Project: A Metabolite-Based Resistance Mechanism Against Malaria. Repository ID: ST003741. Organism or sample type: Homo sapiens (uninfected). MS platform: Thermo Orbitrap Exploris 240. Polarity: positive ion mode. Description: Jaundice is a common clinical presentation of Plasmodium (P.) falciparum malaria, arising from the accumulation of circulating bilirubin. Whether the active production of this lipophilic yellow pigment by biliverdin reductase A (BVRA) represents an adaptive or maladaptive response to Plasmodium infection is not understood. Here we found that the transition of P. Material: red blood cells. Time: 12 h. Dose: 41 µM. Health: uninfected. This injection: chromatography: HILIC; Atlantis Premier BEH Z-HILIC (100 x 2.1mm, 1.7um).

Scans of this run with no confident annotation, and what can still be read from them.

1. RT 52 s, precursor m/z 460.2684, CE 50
147.0647 = 22,
135.0803 = 260 C9H11O+,
129.0545 = 21,
119.0854 = 999 C9H11+,
111.0438 = 25,
107.0854 = 203 C8H11+,
91.0541 = 41 C7H7+,
85.0284 = 33,
83.0491 = 32,
69.0334 = 73 C4H5O+
Annotation?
Ion formula probably C26H38NO6+. This scan alone may not settle the call.

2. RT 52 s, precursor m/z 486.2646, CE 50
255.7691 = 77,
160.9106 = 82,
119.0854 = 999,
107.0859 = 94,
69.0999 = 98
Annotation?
Small ions: 119.0854 C9H11+, 107.0859 C8H11+.

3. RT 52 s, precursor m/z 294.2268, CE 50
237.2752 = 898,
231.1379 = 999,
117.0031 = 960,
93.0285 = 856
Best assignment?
Ion formula probably C14H32NO5+. Another ion of the same compound would help confirm this. Some main peaks are unassigned, so the spectrum may be mixed.

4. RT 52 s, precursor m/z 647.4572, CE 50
647.4562 = 999 C42H64O3P+ precursor,
441.2939 = 138,
347.1697 = 136,
299.1029 = 168,
291.1151 = 149 C16H20O3P+,
253.0984 = 165 C13H18O3P+,
235.0521 = 261 C12H12O3P+,
228.1292 = 93,
227.1186 = 102,
225.1005 = 106,
211.0856 = 94,
205.0968 = 85,
158.1051 = 77,
147.1170 = 346 C11H15+,
95.0492 = 145,
91.0538 = 98 C7H7+
Identity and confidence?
Tentatively Irgafos 168, CC(C)(C)c1ccc(OP(Oc2ccc(C(C)(C)C)cc2C(C)(C)C)Oc2ccc(C(C)(C)C)cc2C(C)(C)C)c(C(C)(C)C)c1 (C42H63O3P, [M+H]+). This scan alone may not settle the call.
Possible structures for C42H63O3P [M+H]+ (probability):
Irgafos 168, CC(C)(C)c1ccc(OP(Oc2ccc(C(C)(C)C)cc2C(C)(C)C)Oc2ccc(C(C)(C)C)cc2C(C)(C)C)c(C(C)(C)C)c1, p=0.64
not listed, p=0.36

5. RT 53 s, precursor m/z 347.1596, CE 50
315.1323 = 437,
283.1084 = 271,
269.1270 = 244,
255.1122 = 999 C15H15N2O2+,
241.0969 = 325 C14H13N2O2+,
240.0887 = 307 C14H12N2O2+•,
227.1178 = 361 C14H15N2O+,
213.1017 = 196 C13H13N2O+,
212.0933 = 206 C13H12N2O+•,
199.8404 = 191,
119.9242 = 232,
93.9419 = 189
What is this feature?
Likely formula C18H22N2O5 ([M+H]+, ion C18H23N2O5+).

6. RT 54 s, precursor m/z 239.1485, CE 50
141.0686 = 172,
133.0868 = 180,
89.0593 = 999 C4H9O2+,
64.9100 = 168,
56.0850 = 162
Identity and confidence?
Tentatively pentaethylene glycol, OCCOCCOCCOCCOCCO (C10H22O6, [M+H]+).
Possible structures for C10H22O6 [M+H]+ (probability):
pentaethylene glycol, OCCOCCOCCOCCOCCO, p=0.59
not listed, p=0.41

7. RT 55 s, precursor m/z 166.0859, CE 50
166.0863 = 999 C9H12NO2+ precursor,
151.0627 = 280 C8H9NO2+•,
150.0555 = 163 C8H8NO2+,
136.0757 = 74 C8H10NO+,
134.0595 = 84 C8H8NO+,
123.0678 = 293 C7H9NO+•,
122.0596 = 94 C7H8NO+,
120.0812 = 75 C8H10N+,
106.0649 = 119 C7H8N+,
95.0732 = 96,
94.0651 = 131 C6H8N+,
80.0494 = 71 C5H6N+
What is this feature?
Likely formula C9H11NO2 ([M+H]+, ion C9H12NO2+).

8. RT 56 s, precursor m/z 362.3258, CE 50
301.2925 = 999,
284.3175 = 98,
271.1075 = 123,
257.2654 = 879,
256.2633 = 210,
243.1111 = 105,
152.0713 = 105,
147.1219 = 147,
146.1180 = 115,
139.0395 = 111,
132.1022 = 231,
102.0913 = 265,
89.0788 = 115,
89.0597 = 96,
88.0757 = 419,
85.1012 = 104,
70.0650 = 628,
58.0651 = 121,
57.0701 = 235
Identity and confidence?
Likely formula C20H44NO4 ([M]+, ion C20H44NO4+).

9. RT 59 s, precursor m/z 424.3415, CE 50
424.3427 = 245 C25H46NO4+ precursor,
408.3966 = 86,
387.9852 = 95,
85.0283 = 999 C4H5O2+,
81.0506 = 92,
60.0807 = 152 C3H10N+,
57.0045 = 112,
57.0011 = 100
Which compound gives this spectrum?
Ion formula probably C25H46NO4+. Class: Fatty Acyls.

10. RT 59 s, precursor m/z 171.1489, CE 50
171.1494 = 772 C9H19N2O+ precursor,
95.0450 = 263,
89.9869 = 207,
89.0712 = 430 C3H9N2O+,
83.0857 = 362 C6H11+,
72.0445 = 999 C3H6NO+,
46.0652 = 959 C2H8N+
Annotation?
[M+H]+ of C9H18N2O, probably 3-Cyclohexyl-1,1-dimethylurea, CN(C)C(=O)NC1CCCCC1. Class: Organic carbonic acids and derivatives.
Possible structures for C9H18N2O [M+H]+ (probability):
3-Cyclohexyl-1,1-dimethylurea, CN(C)C(=O)NC1CCCCC1, p=0.90
not listed, p=0.10

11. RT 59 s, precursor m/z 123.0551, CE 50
123.0552 = 999 C6H7N2O+ precursor,
96.0440 = 47 C5H6NO+,
80.0494 = 185 C5H6N+,
78.0339 = 27 C5H4N+,
76.0940 = 28,
50.0291 = 21,
40.0438 = 19
What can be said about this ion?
Likely Nicotinamide, NC(=O)c1cccnc1 or a close isomer (C6H6N2O, [M+H]+). Class: Pyridines and derivatives.
Possible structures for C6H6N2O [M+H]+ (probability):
Nicotinamide, NC(=O)c1cccnc1, p=0.44
not listed, p=0.56

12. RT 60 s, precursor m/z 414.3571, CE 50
261.9617 = 156,
141.0443 = 156,
123.0641 = 168 C4H11O4+,
91.9132 = 169,
85.0283 = 999 C4H5O2+,
60.0810 = 177 C3H10N+
Which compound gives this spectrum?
Ion formula probably C24H48NO4+. Class: Fatty Acyls.

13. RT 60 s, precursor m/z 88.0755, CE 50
88.0756 = 999 C4H10NO+ precursor,
70.0652 = 490 C4H8N+,
43.0179 = 194 C2H3O+
Annotation?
Likely formula C4H9NO ([M+H]+, ion C4H10NO+).
Possible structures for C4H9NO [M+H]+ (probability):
Dimethylacetamide, CC(=O)N(C)C, p=0.12
3-aminobutan-2-one, CC(=O)C(C)N, p=0.07
pyrrolidin-3-ol, OC1CCNC1, p=0.04
2-(1-Aziridinyl)ethanol, OCCN1CC1, p=0.03
not listed, p=0.74

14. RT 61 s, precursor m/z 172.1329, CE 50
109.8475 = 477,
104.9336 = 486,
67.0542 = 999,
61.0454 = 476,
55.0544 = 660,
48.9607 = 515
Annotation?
Ion formula C9H18NO2+; adduct and structure open. Some main peaks are unassigned, so the spectrum may be mixed. The spectrum may be mixed.

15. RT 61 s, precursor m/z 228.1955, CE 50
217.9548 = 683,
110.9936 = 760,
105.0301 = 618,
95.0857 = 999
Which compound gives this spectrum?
Ion formula C13H26NO2+; adduct and structure open. Some main peaks are unassigned, so the spectrum may be mixed.

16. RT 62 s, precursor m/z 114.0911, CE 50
114.0912 = 999 C6H12NO+ precursor,
97.0647 = 15 C6H9O+,
96.0807 = 47 C6H10N+,
86.0957 = 12 C5H12N+,
86.0709 = 13,
79.0540 = 76 C6H7+,
72.0808 = 23 C4H10N+,
69.0696 = 51 C5H9+,
68.0493 = 20 C4H6N+,
44.0494 = 98 C2H6N+,
44.0130 = 23 CH2NO+,
43.0541 = 8 C3H7+,
42.0336 = 12 C2H4N+
Best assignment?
[M+H]+ of C6H11NO, probably Caprolactam, OC1=NCCCCC1. Class: Lactams.
Possible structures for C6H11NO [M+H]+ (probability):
Caprolactam, OC1=NCCCCC1, p=0.78
Cyclohexanone oxime, ON=C1CCCCC1, p=0.09
not listed, p=0.13

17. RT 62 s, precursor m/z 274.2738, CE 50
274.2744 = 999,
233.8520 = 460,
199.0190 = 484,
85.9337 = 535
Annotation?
Ion formula probably C16H36NO2+. Some main peaks are unassigned, so the spectrum may be mixed.

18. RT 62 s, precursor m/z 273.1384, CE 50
181.0900 = 246,
180.0808 = 999 C13H10N+,
173.7996 = 296,
167.0731 = 428 C12H9N+•
Which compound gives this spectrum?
Ion formula probably C19H17N2+. This scan alone may not settle the call.
Possible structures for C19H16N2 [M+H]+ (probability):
N,N'-diphenylbenzenecarboximidamide, c1ccc(N=C(Nc2ccccc2)c2ccccc2)cc1, p=0.20
N-(benzhydrylideneamino)aniline, c1ccc(NN=C(c2ccccc2)c2ccccc2)cc1, p=0.03
not listed, p=0.77

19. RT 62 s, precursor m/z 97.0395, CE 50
97.0395 = 999 C4H5N2O+ precursor,
70.0650 = 232,
69.0447 = 238 C3H5N2+,
42.0336 = 100 C2H4N+
Which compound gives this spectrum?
Likely formula C4H4N2O ([M+H]+, ion C4H5N2O+). The spectrum may be mixed.
Possible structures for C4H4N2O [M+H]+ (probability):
Pyrimidone, Oc1ncccn1, p=0.11
not listed, p=0.89
